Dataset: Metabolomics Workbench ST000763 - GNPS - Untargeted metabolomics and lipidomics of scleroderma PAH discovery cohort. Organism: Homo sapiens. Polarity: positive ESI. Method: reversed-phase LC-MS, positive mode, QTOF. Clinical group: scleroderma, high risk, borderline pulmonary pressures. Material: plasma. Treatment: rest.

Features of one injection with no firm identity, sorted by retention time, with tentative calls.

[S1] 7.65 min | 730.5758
294.3174:14 307.2979:18[C21H39O+] 339.2894:432[C21H39O3+] 392.2935:245 462.2968:31[C23H45NO6P+] 589.5522:138[C39H73O3+] 730.5729:999[C41H81NO7P+ (precursor)]
Result: Tentatively the lipid PE O-36:2 (C41H80NO7P, [M+H]+).

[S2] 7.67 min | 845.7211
184.0732:158[C9H12O4+•] 787.6669:999[C46H91O9+] 845.7186:200[C48H97N2O9+ (precursor)]
Result: Best ion formula, uncertain: C48H97N2O9+. Another ion of the same compound would help confirm this.

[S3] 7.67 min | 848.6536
184.0730:125[C5H15NO4P+] 790.6312:117 848.6512:999[C50H91NO7P+ (precursor)]
Result: Ion C50H91NO7P+, likely [M+H]+ of C50H90NO7P; structure open. Class: Glycerophospholipids. This scan alone may not settle the call.

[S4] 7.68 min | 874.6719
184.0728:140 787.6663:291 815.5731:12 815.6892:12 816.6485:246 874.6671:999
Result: Best ion formula, uncertain: C52H93NO7P+.

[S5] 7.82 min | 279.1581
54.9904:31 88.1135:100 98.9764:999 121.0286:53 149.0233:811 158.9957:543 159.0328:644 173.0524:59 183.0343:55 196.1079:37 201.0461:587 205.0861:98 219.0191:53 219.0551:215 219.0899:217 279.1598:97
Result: Reads as calcium adduct ion (CaC10H27N2O4+).

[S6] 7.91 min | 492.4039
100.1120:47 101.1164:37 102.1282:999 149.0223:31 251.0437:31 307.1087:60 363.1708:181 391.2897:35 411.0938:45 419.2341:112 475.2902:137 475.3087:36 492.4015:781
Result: Best ion formula, uncertain: C30H54NO4+. This spectrum alone may not be enough to confirm it.

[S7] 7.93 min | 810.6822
184.0730:213[C9H12O4+•] 262.2529:68[C18H32N+] 264.2683:125[C18H34N+] 612.6070:128[C42H78NO+] 627.5884:54 630.6165:461[C42H80NO2+] 648.6313:66[C42H82NO3+] 669.6127:41 751.5218:31 751.5746:126 792.6686:999[C48H90NO7+]
Result: Tentatively the lipid HexCer 42:2;O2 (C48H91NO8, [M+H]+).

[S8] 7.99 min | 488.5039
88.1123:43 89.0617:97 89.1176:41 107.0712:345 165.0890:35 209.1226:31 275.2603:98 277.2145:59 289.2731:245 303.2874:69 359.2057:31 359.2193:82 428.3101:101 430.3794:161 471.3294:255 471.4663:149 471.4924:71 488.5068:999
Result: Best ion formula, uncertain: C30H66NO3+. This scan alone may not settle the call.

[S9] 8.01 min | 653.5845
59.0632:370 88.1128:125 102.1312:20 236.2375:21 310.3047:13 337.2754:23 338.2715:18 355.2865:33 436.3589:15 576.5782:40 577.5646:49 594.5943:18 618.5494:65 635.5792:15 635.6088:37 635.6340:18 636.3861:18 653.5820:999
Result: Best ion formula, uncertain: C39H77N2O5+. This scan alone may not settle the call.

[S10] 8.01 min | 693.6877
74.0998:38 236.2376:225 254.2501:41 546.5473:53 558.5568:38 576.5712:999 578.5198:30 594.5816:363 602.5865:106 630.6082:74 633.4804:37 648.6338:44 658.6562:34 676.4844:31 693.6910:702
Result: Candidate ion formulas, none certain: C44H89N2O3+ (score 0.27, explains 51%).

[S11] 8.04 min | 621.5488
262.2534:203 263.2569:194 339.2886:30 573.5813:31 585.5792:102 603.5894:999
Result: Best ion formula, uncertain: C39H73O5+. Much of the strong signal is not assigned to this ion.

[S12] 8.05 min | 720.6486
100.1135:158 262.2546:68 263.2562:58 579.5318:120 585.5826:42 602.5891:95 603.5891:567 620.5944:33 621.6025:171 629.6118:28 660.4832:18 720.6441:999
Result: Candidate ion formulas, none certain: C45H86NO5+ (score 0.78, explains 66%). If C45H86NO5+: peaks explained: 620.5944 C40H78NO3+, 603.5891 C44H75+, 602.5891 C40H76NO2+, 585.5826 C37H77O4+, 579.5318 C37H71O4+, 262.2546 C18H32N+.

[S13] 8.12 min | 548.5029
107.0496:182[C7H7O+] 149.0595:421[C9H9O2+] 163.1123:57[C11H15O+] 167.0698:234[C9H11O3+] 205.1233:38 219.1746:32 419.3523:911[C27H47O3+] 475.4142:999[C31H55O3+] 531.4752:166[C35H63O3+] 548.5027:799[C35H66NO3+ (precursor)]
Result: Likely Irganox 1076, CCCCCCCCCCCCCCCCCCOC(=O)CCc1cc(C(C)(C)C)c(O)c(C(C)(C)C)c1 or a close isomer (C35H62O3, [M+NH4]+).
Possible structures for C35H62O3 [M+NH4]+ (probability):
  Irganox 1076, CCCCCCCCCCCCCCCCCCOC(=O)CCc1cc(C(C)(C)C)c(O)c(C(C)(C)C)c1 (0.39)
  octadecyl 3-(2,3-ditert-butyl-4-hydroxyphenyl)propanoate, CCCCCCCCCCCCCCCCCCOC(=O)CCc1ccc(O)c(C(C)(C)C)c1C(C)(C)C (0.03)
  not listed (0.58)

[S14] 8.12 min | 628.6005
250.2563:21 252.2720:9 262.2524:124[C18H32N+] 264.2680:167[C18H34N+] 280.2714:10 282.2708:11 282.2897:12 327.2830:9 327.2983:11 341.2971:17 383.3184:9 411.3483:28 439.3749:20 593.5444:77 610.5817:10 610.5980:61 611.5659:16 628.6013:999[C42H78NO2+ (precursor)]
Result: Composition C42H78NO2+; not identified further. This scan alone may not settle the call.

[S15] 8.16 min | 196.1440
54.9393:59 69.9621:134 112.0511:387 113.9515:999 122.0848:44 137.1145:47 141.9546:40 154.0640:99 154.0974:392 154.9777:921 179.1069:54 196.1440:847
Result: Best ion formula, uncertain: C10H18N3O+. Another ion of the same compound would help confirm this. Much of the strong signal is not assigned to this ion.

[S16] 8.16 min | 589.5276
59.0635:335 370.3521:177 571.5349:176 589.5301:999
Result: Best ion formula, uncertain: C37H69N2O3+. Another ion of the same compound would help confirm this.

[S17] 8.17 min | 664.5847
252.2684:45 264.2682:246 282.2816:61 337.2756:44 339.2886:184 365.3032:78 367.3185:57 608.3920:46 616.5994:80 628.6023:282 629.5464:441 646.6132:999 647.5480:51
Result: Best ion formula, uncertain: C41H78NO5+. This scan alone may not settle the call.

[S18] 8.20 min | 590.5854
59.0622:6 200.2369:8[C13H30N+] 224.2365:15[C15H30N+] 236.2366:134[C16H30N+] 238.2525:17[C16H32N+] 250.2534:170[C17H32N+] 254.2483:24[C16H32NO+] 264.2693:41[C18H34N+] 268.2635:21[C17H34NO+] 354.3694:8 370.3560:8 371.3628:6 560.5765:18[C38H74NO+] 572.5789:75[C39H74NO+] 573.4016:8 590.5865:999[C39H76NO2+ (precursor)]
Result: Tentatively the lipid Cer 39:1;O2 (C39H77NO3, [M+H-H2O]+).

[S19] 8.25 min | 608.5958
236.2370:346[C16H30N+] 250.2524:45[C17H32N+] 254.2478:46[C16H32NO+] 572.5749:92[C39H74NO+] 590.5863:999[C39H76NO2+] 608.5935:339[C39H78NO3+ (precursor)]
Result: Tentatively the lipid Cer 39:1;O2 (C39H77NO3, [M+H]+).

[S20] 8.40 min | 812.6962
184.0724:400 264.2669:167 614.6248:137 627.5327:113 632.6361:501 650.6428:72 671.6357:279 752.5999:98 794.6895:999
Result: Neutral losses: H2O to 794.6895, C6H12O6 to 632.6361.

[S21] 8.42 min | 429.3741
88.1142:26 102.1334:12 137.0953:13[C9H13O+] 149.0974:11 163.1125:38[C11H15O+] 165.0913:129[C10H13O2+] 173.0931:12 175.1161:14 177.0871:12 191.0976:12 191.1090:21 201.1300:12 205.1226:25[C13H17O2+] 219.1380:16[C14H19O2+] 317.2523:14 359.2890:24 401.3433:29[C27H45O2+] 429.3722:999[C29H49O2+ (precursor)]
Result: Best ion formula, uncertain: C29H49O2+.

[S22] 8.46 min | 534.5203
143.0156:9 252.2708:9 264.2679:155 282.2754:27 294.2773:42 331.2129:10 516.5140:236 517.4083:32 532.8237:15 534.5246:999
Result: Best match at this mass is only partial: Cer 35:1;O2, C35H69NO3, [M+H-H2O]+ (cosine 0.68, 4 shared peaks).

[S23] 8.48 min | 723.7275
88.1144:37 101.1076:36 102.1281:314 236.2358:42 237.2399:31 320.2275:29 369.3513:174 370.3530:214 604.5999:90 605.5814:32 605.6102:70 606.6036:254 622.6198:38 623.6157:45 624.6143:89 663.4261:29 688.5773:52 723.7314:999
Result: By mass alone: 102.1281 C6H16N+, 101.1076 C5H13N2+.

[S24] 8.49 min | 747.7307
262.2518:63[C18H32N+] 264.2685:106[C18H34N+] 612.6093:74 630.6163:999[C42H80NO2+] 648.6274:310[C42H82NO3+] 747.7340:306[C48H95N2O3+ (precursor)]
Result: Tentatively the lipid Cer 48:3;O2 (C48H91NO3, [M+NH4]+).

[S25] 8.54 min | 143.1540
59.0633:157 60.0459:32 82.9993:12 83.0521:14 84.0816:130[C5H10N+] 85.0785:10 101.0363:10 101.1075:272[C5H13N2+] 102.0918:80 143.1539:999[C8H19N2+ (precursor)]
Result: Ion C8H19N2+, likely [M+H]+ of C8H18N2; structure open. Class: Organonitrogen compounds.
Possible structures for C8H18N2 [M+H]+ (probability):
  N,N'-di(propan-2-yl)ethene-1,2-diamine, CC(C)NC=CNC(C)C (0.06)
  N,N'-di(propan-2-yl)ethanimidamide, CC(=NC(C)C)NC(C)C (0.06)
  not listed (0.88)
